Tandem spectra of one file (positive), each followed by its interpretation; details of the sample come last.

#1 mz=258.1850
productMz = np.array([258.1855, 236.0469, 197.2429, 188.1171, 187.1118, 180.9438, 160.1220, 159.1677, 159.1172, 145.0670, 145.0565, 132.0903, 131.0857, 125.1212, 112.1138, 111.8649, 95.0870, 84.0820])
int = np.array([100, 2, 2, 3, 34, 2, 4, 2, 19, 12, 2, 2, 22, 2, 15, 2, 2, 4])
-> Tentatively 1-(2,3-dihydro-1H-inden-5-yl)-2-pyrrolidin-1-ylbutan-1-one, CCC(C(=O)c1ccc2c(c1)CCC2)N1CCCC1 (C17H23NO, [M+H]+). Retention time: 551 s.
Peaks: 84.0820: C5H10N+; 95.0870: C7H11+; 112.1138: C7H14N+; 131.0857: C10H11+; 159.1172: C12H15+; 187.1118: C13H15O+; 258.1855: C17H24NO+ precursor
Candidates for C17H23NO [M+H]+, with the chance of each: 0.50 1-(2,3-dihydro-1H-inden-5-yl)-2-pyrrolidin-1-ylbutan-1-one, CCC(C(=O)c1ccc2c(c1)CCC2)N1CCCC1; 0.50 none of these

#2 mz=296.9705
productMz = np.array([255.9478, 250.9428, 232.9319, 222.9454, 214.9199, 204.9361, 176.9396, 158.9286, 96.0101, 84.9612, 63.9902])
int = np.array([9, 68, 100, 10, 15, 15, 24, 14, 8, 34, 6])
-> Reads as inorganic or metal-containing ion. Retention time: 573 s.

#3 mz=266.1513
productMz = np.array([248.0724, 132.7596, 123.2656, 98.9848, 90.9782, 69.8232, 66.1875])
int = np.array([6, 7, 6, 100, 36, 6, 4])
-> Ion formula C13H25KNO2+; adduct and structure open. Another ion of the same compound would help confirm this. Retention time: 574 s.
Peaks: 98.9848: C2H4KO2+

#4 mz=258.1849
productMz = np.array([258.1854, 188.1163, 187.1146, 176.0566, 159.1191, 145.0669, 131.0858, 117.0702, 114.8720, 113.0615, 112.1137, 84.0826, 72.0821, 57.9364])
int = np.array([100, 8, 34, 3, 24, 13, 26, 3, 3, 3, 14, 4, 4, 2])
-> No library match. Formula: undetermined. By mass alone: 117.0702 C9H9+, 113.0615 C6H9O2+, 112.1137 C7H14N+, 72.0821 C4H10N+. Retention time: 613 s.

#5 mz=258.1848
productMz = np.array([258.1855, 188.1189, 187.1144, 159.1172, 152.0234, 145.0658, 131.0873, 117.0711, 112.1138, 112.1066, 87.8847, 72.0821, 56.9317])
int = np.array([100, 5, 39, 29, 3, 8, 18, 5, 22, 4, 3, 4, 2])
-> Ion formula C17H24NO+; adduct and structure open. Retention time: 644 s.
Peaks: 72.0821: C4H10N+; 112.1138: C7H14N+; 117.0711: C9H9+; 131.0873: C10H11+; 145.0658: C10H9O+; 159.1172: C12H15+; 258.1855: C17H24NO+ precursor

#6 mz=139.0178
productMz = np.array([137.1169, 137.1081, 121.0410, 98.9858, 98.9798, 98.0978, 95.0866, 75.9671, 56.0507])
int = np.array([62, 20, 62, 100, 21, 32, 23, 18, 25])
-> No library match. Formula: undetermined. Retention time: 676 s.

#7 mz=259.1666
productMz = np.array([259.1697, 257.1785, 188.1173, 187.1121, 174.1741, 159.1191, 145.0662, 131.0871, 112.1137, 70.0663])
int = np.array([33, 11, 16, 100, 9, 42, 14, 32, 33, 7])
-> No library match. Formula: undetermined. By mass alone: 112.1137 C7H14N+, 70.0663 C4H8N+. Retention time: 688 s.

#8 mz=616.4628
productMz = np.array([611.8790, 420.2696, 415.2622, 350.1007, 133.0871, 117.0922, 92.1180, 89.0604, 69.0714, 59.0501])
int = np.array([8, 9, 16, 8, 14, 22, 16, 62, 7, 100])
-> Tentatively PPG (10), CC(O)COC(C)COC(C)COC(C)COC(C)COC(C)COC(C)COC(C)COC(C)COC(C)CO (C30H62O11, [M+NH4]+). Class: Organooxygen compounds. Retention time: 689 s.
Peaks: 59.0501: C3H7O+; 69.0714: C5H9+; 89.0604: C4H9O2+; 117.0922: C6H13O2+; 133.0871: C6H13O3+
Candidates for C30H62O11 [M+NH4]+, with the chance of each: 0.58 PPG (10), CC(O)COC(C)COC(C)COC(C)COC(C)COC(C)COC(C)COC(C)COC(C)COC(C)CO; 0.42 none of these

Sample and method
Source given for the study: Law enforcement seizures, Powder
Preparation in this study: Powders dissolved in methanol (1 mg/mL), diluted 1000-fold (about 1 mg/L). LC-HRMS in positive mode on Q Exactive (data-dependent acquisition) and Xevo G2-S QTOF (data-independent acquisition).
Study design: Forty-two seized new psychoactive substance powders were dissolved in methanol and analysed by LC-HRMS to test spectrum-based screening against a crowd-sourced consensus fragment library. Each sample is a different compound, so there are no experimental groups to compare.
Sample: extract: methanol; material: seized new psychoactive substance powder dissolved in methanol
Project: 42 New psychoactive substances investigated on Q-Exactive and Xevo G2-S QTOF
